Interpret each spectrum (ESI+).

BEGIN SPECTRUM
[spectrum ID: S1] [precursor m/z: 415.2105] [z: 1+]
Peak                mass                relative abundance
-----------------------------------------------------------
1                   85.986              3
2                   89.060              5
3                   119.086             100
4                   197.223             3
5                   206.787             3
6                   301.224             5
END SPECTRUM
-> Tentative composition C24H31O6+. Estimated probability 0.71. tR 23.1 min. Energy setting: 25.
Structure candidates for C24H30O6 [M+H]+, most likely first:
- Dimethyldibenzylidene sorbitol, Cc1ccc(C2OC3COC(c4ccc(C)c(C)c4)OC3C(C(O)CO)O2)cc1C 0.22
- CCc1ccc(C2OC3COC(c4ccc(CC)cc4)OC3C(C(O)CO)O2)cc1 0.07
- not listed 0.71

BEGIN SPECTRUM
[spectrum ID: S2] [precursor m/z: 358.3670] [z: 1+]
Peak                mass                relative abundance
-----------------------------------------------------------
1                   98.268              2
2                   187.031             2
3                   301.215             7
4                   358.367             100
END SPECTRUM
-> Tentative composition C22H48NO2+. This scan alone may not settle the call. tR 23.3 min. Energy setting: 25.

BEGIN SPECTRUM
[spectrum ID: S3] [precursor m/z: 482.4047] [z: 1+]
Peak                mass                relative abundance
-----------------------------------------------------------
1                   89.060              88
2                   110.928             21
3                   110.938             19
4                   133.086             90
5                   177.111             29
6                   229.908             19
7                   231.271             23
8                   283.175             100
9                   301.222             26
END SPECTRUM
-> Tentatively CCCCCCCCCCCCCOCCOCCOCCOCCOCCOCCO or a related isomer (C25H52O7, [M+NH4]+). Estimated probability 0.52. tR 23.1 min. Energy setting: 25.
Structure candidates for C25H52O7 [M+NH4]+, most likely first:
- CCCCCCCCCCCCCOCCOCCOCCOCCOCCOCCO 0.31
- not listed 0.69

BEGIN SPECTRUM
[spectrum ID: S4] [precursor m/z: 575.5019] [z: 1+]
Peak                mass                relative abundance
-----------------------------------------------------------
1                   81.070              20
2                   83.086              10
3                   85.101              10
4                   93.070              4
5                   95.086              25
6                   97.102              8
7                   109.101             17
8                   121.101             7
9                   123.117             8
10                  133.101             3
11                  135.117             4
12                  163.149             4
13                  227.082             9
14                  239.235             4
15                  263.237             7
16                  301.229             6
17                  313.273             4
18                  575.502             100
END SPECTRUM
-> C37H67O4+; most likely C37H68O5 as [M+H-H2O]+. No structure assigned. This scan alone may not settle the call. Estimated probability 0.89. tR 23.2 min. Energy setting: 25.

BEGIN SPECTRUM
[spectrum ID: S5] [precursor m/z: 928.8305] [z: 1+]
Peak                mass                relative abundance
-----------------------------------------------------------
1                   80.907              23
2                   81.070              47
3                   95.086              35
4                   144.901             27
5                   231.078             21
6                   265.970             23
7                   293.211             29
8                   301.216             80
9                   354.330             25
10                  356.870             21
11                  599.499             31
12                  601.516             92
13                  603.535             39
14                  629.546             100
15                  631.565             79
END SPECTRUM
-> The ion is C59H110NO6+. tR 23.2 min. Energy setting: 25.

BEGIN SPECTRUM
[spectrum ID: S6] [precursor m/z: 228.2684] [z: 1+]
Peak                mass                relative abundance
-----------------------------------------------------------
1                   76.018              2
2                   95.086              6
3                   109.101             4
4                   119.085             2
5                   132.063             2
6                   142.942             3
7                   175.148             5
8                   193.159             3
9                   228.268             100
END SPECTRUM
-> Tentative composition C15H34N+. This scan alone may not settle the call. The spectrum may be mixed. tR 23.1 min. Energy setting: 25.

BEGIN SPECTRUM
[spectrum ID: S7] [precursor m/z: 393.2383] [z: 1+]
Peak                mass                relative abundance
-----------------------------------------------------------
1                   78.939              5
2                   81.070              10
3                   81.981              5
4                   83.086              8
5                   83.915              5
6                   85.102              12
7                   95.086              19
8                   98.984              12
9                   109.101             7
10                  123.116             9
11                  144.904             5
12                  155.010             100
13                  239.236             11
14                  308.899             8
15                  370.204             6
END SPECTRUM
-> Fragments: 155.010 C3H8O5P+, 98.984 H4O4P+, 95.086 C7H11+. Tentative composition C19H38O6P+. Estimated probability 0.86. tR 23.2 min. Energy setting: 25.
Structure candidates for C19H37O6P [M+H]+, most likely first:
- CPA(16:0/0:0), CCCCCCCCCCCCCCCC(=O)OCC1COP(=O)(O)O1 0.44
- not listed 0.56

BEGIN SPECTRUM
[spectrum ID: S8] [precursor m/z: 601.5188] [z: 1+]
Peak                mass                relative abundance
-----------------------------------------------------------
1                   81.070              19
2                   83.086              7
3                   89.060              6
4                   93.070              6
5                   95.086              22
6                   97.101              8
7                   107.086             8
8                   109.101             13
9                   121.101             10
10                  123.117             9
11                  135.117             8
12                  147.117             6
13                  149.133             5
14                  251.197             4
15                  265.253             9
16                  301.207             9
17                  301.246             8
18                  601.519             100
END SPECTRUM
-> Fragment formulas: 121.101 C9H13+, 109.101 C8H13+, 95.086 C7H11+, 81.070 C6H9+. C39H69O4+; most likely C39H70O5 as [M+H-H2O]+. No structure assigned. Estimated probability 0.89. tR 23.1 min. Energy setting: 25.

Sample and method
MS platform: Thermo Q Exactive Plus Orbitrap
Sample: method: positive mode, reversed phase C18; run type: pooled QC; chromatography: Reversed phase; ACQUITY UPLC CSH C18 (100 x 2.1mm,1.7um); material: Liver
Project: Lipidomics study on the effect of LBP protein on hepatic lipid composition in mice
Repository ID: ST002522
